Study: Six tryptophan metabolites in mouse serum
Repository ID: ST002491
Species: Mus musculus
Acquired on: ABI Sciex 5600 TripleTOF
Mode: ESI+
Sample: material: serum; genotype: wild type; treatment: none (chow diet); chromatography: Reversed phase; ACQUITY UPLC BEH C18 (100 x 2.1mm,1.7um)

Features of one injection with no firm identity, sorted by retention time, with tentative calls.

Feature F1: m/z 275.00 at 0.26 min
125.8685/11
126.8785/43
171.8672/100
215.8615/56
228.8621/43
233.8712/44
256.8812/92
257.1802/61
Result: Likely inorganic or metal-containing ion. This scan alone may not settle the call.

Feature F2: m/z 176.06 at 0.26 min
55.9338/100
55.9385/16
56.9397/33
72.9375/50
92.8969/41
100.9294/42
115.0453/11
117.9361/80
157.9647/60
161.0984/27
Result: Likely inorganic or metal-containing ion.

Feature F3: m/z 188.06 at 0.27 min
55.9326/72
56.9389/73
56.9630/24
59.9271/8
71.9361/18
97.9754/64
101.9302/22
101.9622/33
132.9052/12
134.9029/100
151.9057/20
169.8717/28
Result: Likely inorganic or metal-containing ion. This scan alone may not settle the call.

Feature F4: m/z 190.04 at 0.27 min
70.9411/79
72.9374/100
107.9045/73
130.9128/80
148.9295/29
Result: Likely inorganic or metal-containing ion. This scan alone may not settle the call.

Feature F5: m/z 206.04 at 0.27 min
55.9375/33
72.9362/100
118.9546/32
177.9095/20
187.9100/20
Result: Likely inorganic or metal-containing ion. This scan alone may not settle the call.

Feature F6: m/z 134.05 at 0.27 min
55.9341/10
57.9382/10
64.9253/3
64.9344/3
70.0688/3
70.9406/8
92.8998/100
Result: Likely inorganic or metal-containing ion.

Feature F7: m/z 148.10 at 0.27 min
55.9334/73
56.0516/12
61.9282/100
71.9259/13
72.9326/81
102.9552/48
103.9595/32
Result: Likely inorganic or metal-containing ion. This scan alone may not settle the call.

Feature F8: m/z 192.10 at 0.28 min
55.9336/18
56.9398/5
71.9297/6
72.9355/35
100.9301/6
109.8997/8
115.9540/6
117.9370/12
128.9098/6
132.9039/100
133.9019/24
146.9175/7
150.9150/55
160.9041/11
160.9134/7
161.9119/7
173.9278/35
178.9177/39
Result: Likely inorganic or metal-containing ion. The spectrum may be mixed.
